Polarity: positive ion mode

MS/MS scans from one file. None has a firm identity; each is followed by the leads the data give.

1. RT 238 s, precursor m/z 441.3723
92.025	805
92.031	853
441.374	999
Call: The ion is C30H49O2+. This scan alone may not settle the call.

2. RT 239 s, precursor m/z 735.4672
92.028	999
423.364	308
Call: The ion is C41H67O11+. This scan alone may not settle the call. Much of the strong signal is not assigned to this ion.

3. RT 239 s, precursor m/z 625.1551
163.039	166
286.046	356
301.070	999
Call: The ion is C31H29O14+. Likely class: Flavonoids. Confidence 0.99.
Peak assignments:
- 301.070 C16H13O6+
- 163.039 C9H7O3+

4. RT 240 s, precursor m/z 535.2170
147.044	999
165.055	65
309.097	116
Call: Ion C27H35O11+, likely [M+H]+ of C27H34O11; structure open. Confidence 0.78.
Ranked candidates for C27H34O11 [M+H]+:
- O=C(O)CC1CCC(=O)C1CC=CCCOC1OC(COC(=O)C=Cc2ccc(O)cc2)C(O)C(O)C1O (in silico) (0.10)
- COC(=O)C1=CCC(OC2OC(COC(=O)C=Cc3ccc(O)cc3)C(O)C(O)C2O)C2C1CC(O)C2C (in silico) (0.03)
- other (0.87)
Peak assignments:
- 309.097 C15H17O7+
- 165.055 C9H9O3+
- 147.044 C9H7O2+

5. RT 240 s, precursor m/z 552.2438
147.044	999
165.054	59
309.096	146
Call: Ion C27H38NO11+, likely [M+NH4]+ of C27H34O11; structure open. Confidence 1.00.
Ranked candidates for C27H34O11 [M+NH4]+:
- O=C(O)CC1CCC(=O)C1CC=CCCOC1OC(COC(=O)C=Cc2ccc(O)cc2)C(O)C(O)C1O (in silico) (0.15)
- other (0.85)
Peak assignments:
- 309.096 C15H17O7+
- 165.054 C9H9O3+
- 147.044 C9H7O2+

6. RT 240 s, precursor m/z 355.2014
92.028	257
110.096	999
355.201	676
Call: Tentative composition C21H27N2O3+. Confidence 0.78.
Peak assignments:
- 355.201 precursor
- 110.096 C7H12N+

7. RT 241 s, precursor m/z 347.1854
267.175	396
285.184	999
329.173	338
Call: Ion C20H27O5+, likely [M+H]+ of C20H26O5; structure open.

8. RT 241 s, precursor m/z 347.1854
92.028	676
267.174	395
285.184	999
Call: The ion is C20H27O5+. Confidence 0.97.
Peak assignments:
- 285.184 C19H25O2+ (loss of CH2O3)
- 267.174 C19H23O+ (loss of CH4O4)

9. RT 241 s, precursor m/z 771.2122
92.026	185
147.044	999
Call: Tentative composition C37H39O18+. Confidence 0.60.
Peak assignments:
- 147.044 C9H7O2+
- 92.026 C6H4O+•

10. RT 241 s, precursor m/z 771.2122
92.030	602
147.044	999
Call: Tentative composition C37H39O18+. Confidence 0.60.
Peak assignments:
- 147.044 C9H7O2+

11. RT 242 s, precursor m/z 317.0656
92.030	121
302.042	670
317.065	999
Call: The ion is C16H13O7+. Confidence 0.99.
Peak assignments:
- 317.065 precursor
- 302.042 C15H10O7+•

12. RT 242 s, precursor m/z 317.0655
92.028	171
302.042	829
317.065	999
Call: The ion is C16H13O7+. Confidence 0.99.
Peak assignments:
- 317.065 precursor
- 302.042 C15H10O7+•

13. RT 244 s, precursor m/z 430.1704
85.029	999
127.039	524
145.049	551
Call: Tentative composition C19H28NO10+. Confidence 0.89.
Peak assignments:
- 145.049 C6H9O4+
- 127.039 C6H7O3+
- 85.029 C4H5O2+

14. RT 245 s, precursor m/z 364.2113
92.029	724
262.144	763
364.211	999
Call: Ion C20H30NO5+, likely [M+H]+ of C20H29NO5; structure open. This scan alone may not settle the call. Confidence 0.83.
Peak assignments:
- 364.211 precursor
- 262.144 C15H20NO3+ (loss of C5H10O2)

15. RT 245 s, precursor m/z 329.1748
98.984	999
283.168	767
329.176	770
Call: The ion is C20H25O4+. This scan alone may not settle the call.

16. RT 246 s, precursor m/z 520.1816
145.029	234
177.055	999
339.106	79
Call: The ion is C25H30NO11+. Confidence 0.97.
Peak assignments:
- 177.055 C10H9O3+
- 145.029 C9H5O2+

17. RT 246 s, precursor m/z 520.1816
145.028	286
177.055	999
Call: The ion is C25H30NO11+. Confidence 0.97.
Peak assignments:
- 177.055 C10H9O3+
- 145.028 C9H5O2+

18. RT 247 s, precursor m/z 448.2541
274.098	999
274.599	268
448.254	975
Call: The ion is C21H38NO9+. This scan alone may not settle the call. Much of the strong signal is not assigned to this ion.

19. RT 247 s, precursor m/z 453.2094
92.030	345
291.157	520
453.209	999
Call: [M+Na]+ of C21H34O9; a weak lead is CC1=C2CC(O)(C(C)(C)O)C(OC3OC(CO)C(O)C(O)C3O)CC(C)C2CC1=O or something close to it. Likely class: Prenol lipids. This ion alone may not settle the call. Confidence 0.63.
Peak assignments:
- 453.209 precursor
- 291.157 C15H24NaO4+ (loss of C6H10O5)

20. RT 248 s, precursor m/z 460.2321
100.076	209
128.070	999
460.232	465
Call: Tentative composition C25H34NO7+. Confidence 0.54.
Peak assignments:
- 460.232 precursor
- 128.070 C6H10NO2+
- 100.076 C5H10NO+

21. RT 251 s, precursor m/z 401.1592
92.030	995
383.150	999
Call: Tentative composition C22H25O7+. This ion alone may not settle the call. Confidence 0.71.
Peak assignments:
- 383.150 C22H23O6+ (loss of H2O)

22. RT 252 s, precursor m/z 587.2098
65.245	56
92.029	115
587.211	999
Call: The ion is C28H36NaO12+. This ion alone may not settle the call.

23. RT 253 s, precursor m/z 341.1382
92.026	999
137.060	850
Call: Tentative composition C20H21O5+. Confidence 0.81.
Peak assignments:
- 137.060 C8H9O2+
- 92.026 C6H4O+•

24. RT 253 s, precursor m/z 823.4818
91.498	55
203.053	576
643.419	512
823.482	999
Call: The ion is C42H72NaO14+. Confidence 0.98.
Peak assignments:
- 823.482 precursor
- 643.419 C36H60NaO8+ (loss of C6H12O6)
- 203.053 C6H12NaO6+

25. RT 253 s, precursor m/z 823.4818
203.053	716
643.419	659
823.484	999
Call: The ion is C42H72NaO14+. Confidence 0.98.
Peak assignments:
- 823.484 precursor
- 643.419 C36H60NaO8+ (loss of C6H12O6)
- 203.053 C6H12NaO6+

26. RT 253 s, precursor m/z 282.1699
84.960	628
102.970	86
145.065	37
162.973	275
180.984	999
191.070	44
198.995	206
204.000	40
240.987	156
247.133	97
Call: The ion is C15H24NO4+. This ion alone may not settle the call. Much of the strong signal is not assigned to this ion.

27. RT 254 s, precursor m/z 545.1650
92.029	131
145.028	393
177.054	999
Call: [M+H]+ of C27H28O12; probably 4,5-Diferuloylquinic acid, COc1cc(C=CC(=O)OC2CC(O)(C(=O)O)CC(O)C2OC(=O)C=Cc2ccc(O)c(OC)c2)ccc1O or a near isomer. Likely class: Organooxygen compounds. Confidence 0.81.
Peak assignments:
- 177.054 C10H9O3+
- 145.028 C9H5O2+

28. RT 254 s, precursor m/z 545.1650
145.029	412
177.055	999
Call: [M+H]+ of C27H28O12; probably 4,5-Diferuloylquinic acid, COc1cc(C=CC(=O)OC2CC(O)(C(=O)O)CC(O)C2OC(=O)C=Cc2ccc(O)c(OC)c2)ccc1O or a near isomer. Likely class: Organooxygen compounds. Confidence 0.82.
Peak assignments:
- 177.055 C10H9O3+
- 145.029 C9H5O2+

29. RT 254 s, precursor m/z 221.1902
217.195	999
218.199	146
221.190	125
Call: Tentative composition C15H25O+. Possibly formed in the source. Much of the strong signal is not assigned to this ion.

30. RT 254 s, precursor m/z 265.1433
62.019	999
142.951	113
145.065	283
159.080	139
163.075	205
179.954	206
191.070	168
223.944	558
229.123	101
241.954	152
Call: Tentative composition C15H21O4+. Much of the strong signal is not assigned to this ion.

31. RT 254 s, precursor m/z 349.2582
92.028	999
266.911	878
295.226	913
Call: Tentative composition C18H37O6+. Much of the strong signal is not assigned to this ion.

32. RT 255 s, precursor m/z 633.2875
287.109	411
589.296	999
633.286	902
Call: [M+Na]+ of C31H46O12; a weak lead is 3',4'-Didesulfo-4-carboxyatractyloside, C=C1C2CCC3C4(C)CC(OC5OC(CO)C(O)C(O)C5OC(=O)CC(C)C)CC(C(=O)O)(C(=O)O)C4CCC3(C2)C1O or something close to it. Confidence 0.51.
Ranked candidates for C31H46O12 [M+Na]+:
- 3',4'-Didesulfo-4-carboxyatractyloside, C=C1C2CCC3C4(C)CC(OC5OC(CO)C(O)C(O)C5OC(=O)CC(C)C)CC(C(=O)O)(C(=O)O)C4CCC3(C2)C1O (0.39)
- other (0.61)
Peak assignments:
- 633.286 precursor
- 589.296 C30H46NaO10+ (loss of CO2)
- 287.109 C11H20NaO7+

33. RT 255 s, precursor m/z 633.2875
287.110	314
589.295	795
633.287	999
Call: The ion is C31H46NaO12+. This ion alone may not settle the call.

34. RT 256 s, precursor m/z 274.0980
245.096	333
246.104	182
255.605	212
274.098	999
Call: Likely inorganic or metal-containing ion. This scan alone may not settle the call. Confidence 0.78.
